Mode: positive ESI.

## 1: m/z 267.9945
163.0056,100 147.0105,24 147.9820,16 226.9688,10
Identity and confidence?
Formula candidates: C10H7ClN3O2S+ (score 0.35, explains 61%); C7H10NO6S2+ (score 0.27, explains 73%).

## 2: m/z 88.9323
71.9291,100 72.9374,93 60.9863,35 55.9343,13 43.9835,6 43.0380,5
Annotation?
Reads as inorganic or metal-containing ion. Estimated probability 0.80.

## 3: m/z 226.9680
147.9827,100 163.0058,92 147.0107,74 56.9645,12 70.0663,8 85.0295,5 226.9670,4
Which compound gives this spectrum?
Formula candidates: C5H7O6S2+ (score 0.56, explains 50%). Top candidate: [M+H]+ of C5H6O6S2. Under C5H7O6S2+: main product ions: 163.0058 C5H7O4S+, 147.0107 C5H7O3S+. Losses from the precursor: SO3 to 147.0107.

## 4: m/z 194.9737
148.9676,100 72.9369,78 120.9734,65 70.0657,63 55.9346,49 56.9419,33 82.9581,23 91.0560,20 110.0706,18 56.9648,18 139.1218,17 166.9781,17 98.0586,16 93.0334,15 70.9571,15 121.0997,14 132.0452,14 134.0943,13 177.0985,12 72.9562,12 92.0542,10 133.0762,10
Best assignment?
Losses from the precursor: CO to 166.9781, CH2O2 to 148.9676, C2H2O3 to 120.9734.

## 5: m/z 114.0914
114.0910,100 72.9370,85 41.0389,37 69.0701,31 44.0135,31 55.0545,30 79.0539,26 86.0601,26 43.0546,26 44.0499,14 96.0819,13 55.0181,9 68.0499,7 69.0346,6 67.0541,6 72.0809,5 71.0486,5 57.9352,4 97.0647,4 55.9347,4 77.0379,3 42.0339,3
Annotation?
Caprolactam, OC1=NCCCCC1; C6H11NO, [M+H]+. No standard was run. Likely class: Lactams. Estimated probability 0.94.
Chance of each structure for C6H11NO [M+H]+: Caprolactam, OC1=NCCCCC1, p=0.94; none of these, p=0.06
Annotated peaks: 41.0389 C3H5+ (loss of C3H7NO); 42.0339 C2H4N+ (loss of C4H8O); 43.0546 C3H7+ (loss of C3H5NO); 44.0135 CH2NO+ (loss of C5H10); 44.0499 C2H6N+ (loss of C4H6O); 55.0181 C3H3O+ (loss of C3H9N); 55.0545 C4H7+ (loss of C2H5NO); 67.0541 C5H7+ (loss of CH5NO); 68.0499 C4H6N+ (loss of C2H6O); 69.0701 C5H9+ (loss of CH3NO); 71.0486 C4H7O+ (loss of C2H5N); 72.0809 C4H10N+ (loss of C2H2O); 79.0539 C6H7+ (loss of H2O + NH3); 86.0601 C4H8NO+ (loss of C2H4); 97.0647 C6H9O+ (loss of NH3); 114.0910 precursor

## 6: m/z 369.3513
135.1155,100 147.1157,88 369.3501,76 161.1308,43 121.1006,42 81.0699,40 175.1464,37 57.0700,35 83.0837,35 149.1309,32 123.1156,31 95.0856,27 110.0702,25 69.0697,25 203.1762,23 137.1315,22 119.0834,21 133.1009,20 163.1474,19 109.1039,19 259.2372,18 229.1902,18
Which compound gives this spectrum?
Small ions: 163.1474 C12H19+, 147.1157 C11H15+, 137.1315 C10H17+, 133.1009 C10H13+, 121.1006 C9H13+, 110.0702 C5H8N3+, 95.0856 C7H11+, 81.0699 C6H9+, 69.0697 C5H9+, 57.0700 C4H9+.

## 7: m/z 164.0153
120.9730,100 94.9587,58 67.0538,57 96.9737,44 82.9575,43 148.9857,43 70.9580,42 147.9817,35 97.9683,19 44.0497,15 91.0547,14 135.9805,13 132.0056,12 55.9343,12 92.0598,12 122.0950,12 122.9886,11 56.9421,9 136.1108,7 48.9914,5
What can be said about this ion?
Reads as inorganic or metal-containing ion. Estimated probability 0.65.

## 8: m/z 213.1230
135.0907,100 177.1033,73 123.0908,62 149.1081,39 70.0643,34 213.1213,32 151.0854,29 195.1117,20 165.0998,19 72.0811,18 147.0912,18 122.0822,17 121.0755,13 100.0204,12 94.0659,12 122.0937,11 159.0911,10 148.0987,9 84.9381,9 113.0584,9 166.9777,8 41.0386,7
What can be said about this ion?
Best ion formula, uncertain: C10H17N2O3+. The call may need more than this one scan. Estimated probability 0.83.
Chance of each structure for C10H16N2O3 [M+H]+: Cc1cnc(C)c(CC(O)C(O)CO)n1 (in silico), p=0.05; 4-(5,6-dimethylpyrazin-2-yl)butane-1,2,3-triol, Cc1ncc(CC(O)C(O)CO)nc1C, p=0.05; Cc1cnc(CC(O)C(O)CO)c(C)n1 (in silico), p=0.03; none of these, p=0.87
Annotated peaks: 41.0386 C3H5+; 70.0643 C4H8N+; 72.0811 C4H10N+; 94.0659 C6H8N+; 121.0755 C7H9N2+ (loss of C3H8O3); 123.0908 C7H11N2+ (loss of C3H6O3); 135.0907 C8H11N2+ (loss of C2H6O3); 147.0912 C9H11N2+ (loss of CH6O3); 151.0854 C8H11N2O+ (loss of C2H6O2); 159.0911 C10H11N2+ (loss of 3 H2O); 195.1117 C10H15N2O2+ (loss of H2O); 213.1213 precursor

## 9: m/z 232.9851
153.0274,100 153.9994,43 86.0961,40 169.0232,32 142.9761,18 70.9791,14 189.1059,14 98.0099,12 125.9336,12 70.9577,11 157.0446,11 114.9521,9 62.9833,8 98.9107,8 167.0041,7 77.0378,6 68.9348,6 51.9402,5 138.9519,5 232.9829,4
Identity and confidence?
Losses from the precursor: SO3 to 153.0274. Small ions: 169.0232 C6H5N2O4+, 77.0378 C6H5+.

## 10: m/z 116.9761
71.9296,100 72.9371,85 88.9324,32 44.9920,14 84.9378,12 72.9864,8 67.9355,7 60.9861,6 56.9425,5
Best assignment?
Reads as inorganic or metal-containing ion. Estimated probability 0.80.

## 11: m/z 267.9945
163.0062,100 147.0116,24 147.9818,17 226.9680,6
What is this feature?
Formula candidates: C10H7ClN3O2S+ (score 0.40, explains 68%).

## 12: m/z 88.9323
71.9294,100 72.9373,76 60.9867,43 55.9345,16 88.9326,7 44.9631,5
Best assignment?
Reads as inorganic or metal-containing ion. Estimated probability 0.80.

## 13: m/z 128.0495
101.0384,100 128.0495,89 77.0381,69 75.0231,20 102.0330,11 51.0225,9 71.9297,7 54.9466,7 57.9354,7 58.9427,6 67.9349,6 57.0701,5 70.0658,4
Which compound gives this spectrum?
C9H6N+; most likely C9H5N as [M+H]+. No structure assigned. Estimated probability 0.82.
Chance of each structure for C9H5N [M+H]+: 2,4-diethynylpyridine, C#Cc1ccnc(C#C)c1, p=0.07; 3,4-diethynylpyridine, C#Cc1ccncc1C#C, p=0.03; none of these, p=0.90
Annotated peaks: 51.0225 C4H3+ (loss of C5H3N); 101.0384 C8H5+ (loss of HCN); 102.0330 C7H4N+ (loss of C2H2); 128.0495 precursor

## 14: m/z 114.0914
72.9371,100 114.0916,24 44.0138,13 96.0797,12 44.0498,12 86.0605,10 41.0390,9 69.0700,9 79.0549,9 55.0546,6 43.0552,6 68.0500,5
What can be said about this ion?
Caprolactam, OC1=NCCCCC1; C6H11NO, [M+H]+. No standard was run. Much of the strong signal is not assigned to this ion.

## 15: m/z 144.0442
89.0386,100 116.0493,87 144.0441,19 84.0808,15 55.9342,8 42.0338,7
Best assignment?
C9H6NO+; most likely C9H5NO as [M+H]+. No structure assigned. Estimated probability 0.84.
Annotated peaks: 89.0386 C7H5+ (loss of C2HNO); 116.0493 C8H6N+ (loss of CO); 144.0441 precursor

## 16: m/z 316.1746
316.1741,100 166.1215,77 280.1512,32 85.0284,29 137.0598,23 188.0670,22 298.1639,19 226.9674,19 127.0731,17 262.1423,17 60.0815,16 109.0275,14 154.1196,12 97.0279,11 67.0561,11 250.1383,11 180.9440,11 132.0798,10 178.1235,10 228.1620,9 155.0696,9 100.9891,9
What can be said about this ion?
Best ion formula, uncertain: C15H26NO6+. The call may need more than this one scan. Estimated probability 0.58.
Annotated peaks: 60.0815 C3H10N+; 85.0284 C4H5O2+; 97.0279 C5H5O2+; 109.0275 C6H5O2+; 132.0798 C9H10N+; 137.0598 C8H9O2+; 155.0696 C8H11O3+; 166.1215 C10H16NO+; 262.1423 C15H20NO3+ (loss of 3 H2O); 298.1639 C15H24NO5+ (loss of H2O); 316.1741 precursor

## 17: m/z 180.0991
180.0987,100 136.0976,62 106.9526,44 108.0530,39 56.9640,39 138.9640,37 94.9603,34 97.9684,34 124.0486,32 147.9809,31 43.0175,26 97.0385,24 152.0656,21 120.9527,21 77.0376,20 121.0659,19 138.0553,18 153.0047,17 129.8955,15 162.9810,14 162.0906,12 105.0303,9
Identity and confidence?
The ion is C8H15NNaO2+. This ion alone may not settle the call. Much of the strong signal is not assigned to this ion.

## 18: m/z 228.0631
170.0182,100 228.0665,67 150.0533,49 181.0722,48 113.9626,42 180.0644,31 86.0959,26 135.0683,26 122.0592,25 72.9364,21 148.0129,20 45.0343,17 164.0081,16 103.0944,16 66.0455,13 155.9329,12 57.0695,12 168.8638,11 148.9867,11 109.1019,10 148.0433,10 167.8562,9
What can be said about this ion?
Small ions: 86.0959 C5H12N+, 57.0695 C4H9+.

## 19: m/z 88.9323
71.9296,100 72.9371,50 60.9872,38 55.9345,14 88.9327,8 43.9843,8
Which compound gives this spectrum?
Reads as inorganic or metal-containing ion. Estimated probability 0.80.

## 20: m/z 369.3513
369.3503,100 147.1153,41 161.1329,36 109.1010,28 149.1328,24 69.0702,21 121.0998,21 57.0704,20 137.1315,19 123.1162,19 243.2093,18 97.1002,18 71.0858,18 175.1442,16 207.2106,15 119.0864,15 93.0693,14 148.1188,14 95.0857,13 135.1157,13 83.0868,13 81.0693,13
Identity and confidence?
The ion is C27H45+. Likely class: Steroids and steroid derivatives. Estimated probability 1.00.
Annotated peaks: 57.0704 C4H9+; 69.0702 C5H9+; 71.0858 C5H11+; 81.0693 C6H9+; 93.0693 C7H9+; 95.0857 C7H11+; 97.1002 C7H13+; 109.1010 C8H13+; 123.1162 C9H15+; 135.1157 C10H15+; 137.1315 C10H17+; 149.1328 C11H17+; 161.1329 C12H17+; 207.2106 C15H27+; 243.2093 C18H27+; 369.3503 precursor

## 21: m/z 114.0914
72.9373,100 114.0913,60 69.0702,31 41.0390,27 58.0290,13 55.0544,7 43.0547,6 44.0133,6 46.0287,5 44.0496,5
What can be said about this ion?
C6H12NO+; most likely C6H11NO as [M+H]+. No structure assigned.

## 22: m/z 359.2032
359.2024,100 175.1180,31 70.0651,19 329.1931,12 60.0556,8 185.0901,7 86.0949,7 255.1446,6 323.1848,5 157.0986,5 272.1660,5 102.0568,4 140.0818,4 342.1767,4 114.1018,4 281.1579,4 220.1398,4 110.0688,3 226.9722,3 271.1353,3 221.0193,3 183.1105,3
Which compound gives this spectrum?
Best ion formula, uncertain: C14H27N6O5+. Estimated probability 0.61.
Chance of each structure for C14H26N6O5 [M+H]+: Ser-Pro-Arg, NC(N)=NCCCC(NC(=O)C1CCCN1C(=O)C(N)CO)C(=O)O, p=0.40; none of these, p=0.60
Annotated peaks: 70.0651 C4H8N+; 114.1018 C5H12N3+; 140.0818 C6H10N3O+; 175.1180 C6H15N4O2+; 185.0901 C6H11N5O2+•; 220.1398 C7H18N5O3+; 255.1446 C11H19N4O3+; 329.1931 C13H25N6O4+ (loss of CH2O); 342.1767 C14H24N5O5+ (loss of NH3); 359.2024 precursor

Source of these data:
Organism: Homo sapiens
Acquired on: 6545 Q-TOF LC/MS
Dataset: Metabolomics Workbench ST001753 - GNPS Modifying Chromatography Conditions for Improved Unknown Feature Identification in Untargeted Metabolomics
